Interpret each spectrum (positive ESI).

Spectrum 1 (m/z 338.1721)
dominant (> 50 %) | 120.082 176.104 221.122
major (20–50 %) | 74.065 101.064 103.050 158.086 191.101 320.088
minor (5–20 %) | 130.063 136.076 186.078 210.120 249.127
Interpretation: [M+H]+ of C16H23N3O5; a weak lead is Phe-Thr-Ala, CC(NC(=O)C(NC(=O)C(N)Cc1ccccc1)C(C)O)C(=O)O or something close to it. This scan alone may not settle the call. Confidence 0.51. It comes off at 3.1 min.
Peak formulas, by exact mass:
- 103.050 C3H7N2O2+
- 120.082 C8H10N+
- 136.076 C8H10NO+
- 186.078 C8H12NO4+
- 249.127 C16H15N3+•
Candidates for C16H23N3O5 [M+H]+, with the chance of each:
- 29% Phe-Thr-Ala, CC(NC(=O)C(NC(=O)C(N)Cc1ccccc1)C(C)O)C(=O)O
- 71% not listed

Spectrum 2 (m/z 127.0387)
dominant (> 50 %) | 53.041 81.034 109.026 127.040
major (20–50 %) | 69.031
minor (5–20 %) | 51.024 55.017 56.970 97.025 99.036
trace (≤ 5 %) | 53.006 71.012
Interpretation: Ion formula C6H7O3+; adduct and structure open. This scan alone may not settle the call. It comes off at 3.1 min.

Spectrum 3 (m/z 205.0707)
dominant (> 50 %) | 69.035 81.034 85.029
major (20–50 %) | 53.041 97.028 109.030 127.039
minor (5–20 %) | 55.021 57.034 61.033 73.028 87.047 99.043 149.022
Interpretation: Ion formula C8H13O6+; adduct and structure open. Confidence 1.00. It comes off at 3.1 min.
Peak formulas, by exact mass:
- 57.034 C3H5O+
- 73.028 C3H5O2+
- 81.034 C5H5O+
- 85.029 C4H5O2+
- 97.028 C5H5O2+
- 109.030 C6H5O2+ (C2H8O4 lost)
- 127.039 C6H7O3+ (C2H6O3 lost)

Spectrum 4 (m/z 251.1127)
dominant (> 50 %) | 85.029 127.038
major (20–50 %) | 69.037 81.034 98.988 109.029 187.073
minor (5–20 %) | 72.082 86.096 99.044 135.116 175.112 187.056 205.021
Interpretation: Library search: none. Formula: undetermined. Low-mass fragments fit 86.096 C5H12N+, 85.029 C4H5O2+, 81.034 C5H5O+, 72.082 C4H10N+. It comes off at 3.1 min.

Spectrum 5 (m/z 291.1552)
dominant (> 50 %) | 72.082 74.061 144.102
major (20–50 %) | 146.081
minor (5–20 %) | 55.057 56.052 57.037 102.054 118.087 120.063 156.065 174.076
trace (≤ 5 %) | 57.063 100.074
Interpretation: Ion C12H23N2O6+, likely [M+H]+ of C12H22N2O6; structure open. Likely class: Carboxylic acids and derivatives. Confidence 0.78. It comes off at 3.1 min.
Peak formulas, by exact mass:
- 74.061 C3H8NO+
- 118.087 C5H12NO2+
- 144.102 C7H14NO2+
- 146.081 C6H12NO3+
- 156.065 C7H10NO3+
- 174.076 C7H12NO4+

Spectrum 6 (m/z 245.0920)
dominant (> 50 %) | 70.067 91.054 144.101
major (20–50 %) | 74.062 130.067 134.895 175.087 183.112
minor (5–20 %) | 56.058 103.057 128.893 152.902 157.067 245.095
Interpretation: Best ion formula, uncertain: C13H13N2O3+. Some main peaks are unassigned, so the spectrum may be mixed. It comes off at 3.1 min.

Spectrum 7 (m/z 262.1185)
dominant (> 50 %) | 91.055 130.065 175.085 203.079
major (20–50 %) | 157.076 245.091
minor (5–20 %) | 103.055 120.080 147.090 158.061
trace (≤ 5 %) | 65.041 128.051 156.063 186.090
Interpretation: Ion C13H16N3O3+, likely [M+H]+ of C13H15N3O3; structure open. Confidence 0.85. It comes off at 3.1 min.
Peak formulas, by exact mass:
- 91.055 C7H7+
- 103.055 C8H7+
- 120.080 C8H10N+
- 130.065 C9H8N+
- 157.076 C10H9N2+
- 158.061 C10H8NO+
- 245.091 C13H13N2O3+ (NH3 lost)
Candidates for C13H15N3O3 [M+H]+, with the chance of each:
- 21% 2-[(2S,5S)-5-benzyl-3,6-dioxopiperazin-2-yl]acetamide, NC(=O)CC1NC(=O)C(Cc2ccccc2)NC1=O (in silico)
- 79% not listed

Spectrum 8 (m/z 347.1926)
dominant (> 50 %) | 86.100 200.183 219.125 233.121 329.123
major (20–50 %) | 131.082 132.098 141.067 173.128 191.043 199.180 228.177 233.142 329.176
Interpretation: Best ion formula, uncertain: C14H27N4O6+. The call may need more than this one scan. It comes off at 3.1 min.

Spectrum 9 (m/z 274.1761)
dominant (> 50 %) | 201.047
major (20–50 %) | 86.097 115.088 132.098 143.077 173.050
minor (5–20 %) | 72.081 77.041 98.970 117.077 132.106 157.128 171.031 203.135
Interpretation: Ion formula C12H24N3O4+; adduct and structure open. This scan alone may not settle the call. Some main peaks are unassigned, so the spectrum may be mixed. It comes off at 3.1 min.

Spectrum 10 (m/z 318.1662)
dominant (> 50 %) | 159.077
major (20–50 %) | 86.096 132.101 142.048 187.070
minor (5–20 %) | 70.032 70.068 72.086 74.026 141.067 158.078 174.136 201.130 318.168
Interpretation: Best ion formula, uncertain: C13H24N3O6+. The call may need more than this one scan. Confidence 0.77. It comes off at 3.1 min.
Peak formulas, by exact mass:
- 86.096 C5H12N+
- 141.067 C6H9N2O2+
- 159.077 C6H11N2O3+
- 318.168 C13H24N3O6+ (precursor)

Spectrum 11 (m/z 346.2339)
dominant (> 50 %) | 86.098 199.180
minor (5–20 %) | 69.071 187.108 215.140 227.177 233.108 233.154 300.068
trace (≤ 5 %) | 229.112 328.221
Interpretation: Ion C16H32N3O5+, likely [M+H]+ of C16H31N3O5; structure open. Likely class: Polypeptides. This scan alone may not settle the call. Confidence 0.93. It comes off at 3.1 min.
Peak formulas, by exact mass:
- 187.108 C8H15N2O3+
- 199.180 C11H23N2O+
- 215.140 C10H19N2O3+
- 227.177 C12H23N2O2+
- 233.154 C15H21O2+

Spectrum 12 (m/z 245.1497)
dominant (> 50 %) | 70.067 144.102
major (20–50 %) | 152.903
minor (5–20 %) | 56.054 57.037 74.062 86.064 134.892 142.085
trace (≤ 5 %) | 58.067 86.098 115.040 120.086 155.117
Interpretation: Ion C11H21N2O4+, likely [M+H]+ of C11H20N2O4; structure open. It comes off at 3.2 min.

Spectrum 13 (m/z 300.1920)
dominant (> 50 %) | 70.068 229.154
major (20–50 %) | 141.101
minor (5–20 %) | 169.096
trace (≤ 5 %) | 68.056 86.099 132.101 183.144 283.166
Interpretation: Ion formula C14H26N3O4+; adduct and structure open. This scan alone may not settle the call. It comes off at 3.2 min.

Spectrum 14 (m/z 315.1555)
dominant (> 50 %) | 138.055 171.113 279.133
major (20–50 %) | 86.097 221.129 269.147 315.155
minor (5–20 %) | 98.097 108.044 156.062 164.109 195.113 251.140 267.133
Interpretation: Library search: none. Formula: undetermined. Neutral losses: CH2O2 + H2O to 251.140. Low-mass fragments fit 98.097 C6H12N+, 86.097 C5H12N+. Often a marker: 86.097 (leucine or isoleucine immonium); isomers are possible. It comes off at 3.2 min.

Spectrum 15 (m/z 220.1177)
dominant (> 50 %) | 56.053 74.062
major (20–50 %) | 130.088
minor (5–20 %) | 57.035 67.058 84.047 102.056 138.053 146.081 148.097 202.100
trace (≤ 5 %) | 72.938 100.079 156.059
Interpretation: Ion C9H18NO5+, likely [M+H]+ of C9H17NO5; structure open. Some main peaks are unassigned, so the spectrum may be mixed. It comes off at 3.2 min.

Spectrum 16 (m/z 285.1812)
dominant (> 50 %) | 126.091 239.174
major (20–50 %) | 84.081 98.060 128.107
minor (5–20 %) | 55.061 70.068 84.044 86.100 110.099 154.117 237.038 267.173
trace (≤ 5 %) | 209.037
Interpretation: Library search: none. Formula: undetermined. Low-mass fragments fit 84.081 C5H10N+, 84.044 C4H6NO+. Often a marker: 84.081 (lysine or pipecolate immonium); isomers are possible. It comes off at 3.2 min.

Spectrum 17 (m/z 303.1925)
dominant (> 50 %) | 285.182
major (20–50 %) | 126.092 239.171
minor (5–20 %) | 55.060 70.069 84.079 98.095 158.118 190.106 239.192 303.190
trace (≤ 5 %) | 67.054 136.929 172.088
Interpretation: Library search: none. Ranked ion formulas (unconfirmed): C14H27N2O5+ (score 0.36, explains 46%). Neutral losses: H2O to 285.182. Low-mass fragments fit 126.092 C7H12NO+. It comes off at 3.2 min.

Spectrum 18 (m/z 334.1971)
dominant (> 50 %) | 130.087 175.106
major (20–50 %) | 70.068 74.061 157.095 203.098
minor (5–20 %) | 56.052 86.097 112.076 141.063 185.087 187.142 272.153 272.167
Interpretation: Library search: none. Formula: undetermined. Low-mass fragments fit 130.087 C6H12NO2+, 112.076 C6H10NO+, 86.097 C5H12N+, 74.061 C3H8NO+. Often a marker: 86.097 (leucine or isoleucine immonium); isomers are possible. It comes off at 3.2 min.

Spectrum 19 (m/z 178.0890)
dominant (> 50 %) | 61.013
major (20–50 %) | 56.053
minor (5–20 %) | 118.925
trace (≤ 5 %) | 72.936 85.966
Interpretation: Best ion formula, uncertain: C7H16NO2S+. Some main peaks are unassigned, so the spectrum may be mixed. It comes off at 3.2 min.

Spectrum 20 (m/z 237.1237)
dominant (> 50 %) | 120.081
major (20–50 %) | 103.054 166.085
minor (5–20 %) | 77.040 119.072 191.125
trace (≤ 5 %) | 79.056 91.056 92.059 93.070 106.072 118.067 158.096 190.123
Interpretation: Ion C12H17N2O3+, likely [M+H]+ of C12H16N2O3; structure open. Likely class: Carboxylic acids and derivatives. This scan alone may not settle the call. Confidence 0.92. It comes off at 3.2 min.
Peak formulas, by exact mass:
- 103.054 C8H7+
- 120.081 C8H10N+
Candidates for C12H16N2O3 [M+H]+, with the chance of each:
- 13% 2-(ethylcarbamoylamino)-3-phenylpropanoic acid, CCNC(=O)NC(Cc1ccccc1)C(=O)O
- 10% Ala-phe, CC(N)C(=O)NC(Cc1ccccc1)C(=O)O
- 4% beta-Ala-Phe, NCCC(=O)NC(Cc1ccccc1)C(=O)O
- 73% not listed

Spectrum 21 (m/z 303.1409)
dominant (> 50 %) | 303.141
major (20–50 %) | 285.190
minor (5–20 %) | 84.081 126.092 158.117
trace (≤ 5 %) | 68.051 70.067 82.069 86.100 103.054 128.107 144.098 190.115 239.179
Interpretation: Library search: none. Formula: undetermined. Low-mass fragments fit 103.054 C8H7+, 84.081 C5H10N+, 68.051 C4H6N+. Often a marker: 84.081 (lysine or pipecolate immonium); isomers are possible. It comes off at 3.2 min.

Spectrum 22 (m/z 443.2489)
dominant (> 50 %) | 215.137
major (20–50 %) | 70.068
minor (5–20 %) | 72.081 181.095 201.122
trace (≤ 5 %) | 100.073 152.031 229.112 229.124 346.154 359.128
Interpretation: Ion formula C20H35N4O7+; adduct and structure open. This scan alone may not settle the call. It comes off at 3.2 min.

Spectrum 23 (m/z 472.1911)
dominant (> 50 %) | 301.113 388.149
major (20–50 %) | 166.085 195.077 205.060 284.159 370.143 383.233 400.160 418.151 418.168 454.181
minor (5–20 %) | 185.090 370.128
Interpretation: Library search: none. Formula: undetermined. Neutral losses: H2O to 454.181. It comes off at 3.2 min.

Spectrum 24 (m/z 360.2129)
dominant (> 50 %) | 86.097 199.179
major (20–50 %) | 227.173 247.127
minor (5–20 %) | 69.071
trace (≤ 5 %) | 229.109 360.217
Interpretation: Ion formula C16H30N3O6+; adduct and structure open. This scan alone may not settle the call. It comes off at 3.2 min.

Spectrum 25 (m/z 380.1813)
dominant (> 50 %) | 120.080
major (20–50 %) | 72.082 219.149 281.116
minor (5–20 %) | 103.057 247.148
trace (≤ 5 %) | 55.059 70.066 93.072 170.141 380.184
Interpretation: [M+H]+ of C18H25N3O6; a weak lead is Val-Phe-Asp, CC(C)C(N)C(=O)NC(Cc1ccccc1)C(=O)NC(CC(=O)O)C(=O)O or something close to it. Likely class: Polypeptides. Confidence 0.62. It comes off at 3.3 min.
Peak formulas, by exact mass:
- 72.082 C4H10N+
- 120.080 C8H10N+
- 219.149 C13H19N2O+
- 281.116 C16H15N3O2+•
- 380.184 C18H26N3O6+ (precursor)
Candidates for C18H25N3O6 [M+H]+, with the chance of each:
- 62% Val-Phe-Asp, CC(C)C(N)C(=O)NC(Cc1ccccc1)C(=O)NC(CC(=O)O)C(=O)O
- 38% not listed

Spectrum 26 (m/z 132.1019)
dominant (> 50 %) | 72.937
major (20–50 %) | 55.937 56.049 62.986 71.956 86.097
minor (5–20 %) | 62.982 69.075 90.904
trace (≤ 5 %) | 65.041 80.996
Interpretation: Ion C6H14NO2+, likely [M+H]+ of C6H13NO2; structure open. Some main peaks are unassigned, so the spectrum may be mixed. It comes off at 3.3 min.

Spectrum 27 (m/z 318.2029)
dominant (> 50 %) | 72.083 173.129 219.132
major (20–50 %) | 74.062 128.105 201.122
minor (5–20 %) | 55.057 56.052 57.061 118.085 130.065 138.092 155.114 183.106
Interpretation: Best ion formula, uncertain: C14H28N3O5+. The call may need more than this one scan. Some main peaks are unassigned, so the spectrum may be mixed. It comes off at 3.3 min.

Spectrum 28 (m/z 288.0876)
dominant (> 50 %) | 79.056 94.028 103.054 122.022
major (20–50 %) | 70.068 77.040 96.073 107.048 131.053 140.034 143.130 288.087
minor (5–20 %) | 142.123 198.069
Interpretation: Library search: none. Formula: undetermined. Low-mass fragments fit 140.034 C6H6NO3+, 103.054 C8H7+. It comes off at 3.3 min.

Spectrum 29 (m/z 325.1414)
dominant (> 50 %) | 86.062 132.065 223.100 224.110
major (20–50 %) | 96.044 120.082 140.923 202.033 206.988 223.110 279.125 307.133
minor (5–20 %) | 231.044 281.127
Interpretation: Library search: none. Formula: undetermined. Neutral losses: H2O to 307.133. Low-mass fragments fit 132.065 C5H10NO3+, 120.082 C8H10N+. Often a marker: 120.082 (phenylalanine immonium); isomers are possible. It comes off at 3.3 min.

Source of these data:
Source given for the study: vinegar
Mass spectrometer: Agilent 5977B,  TripleTOF5600
Material: commercial vinegar
Dataset: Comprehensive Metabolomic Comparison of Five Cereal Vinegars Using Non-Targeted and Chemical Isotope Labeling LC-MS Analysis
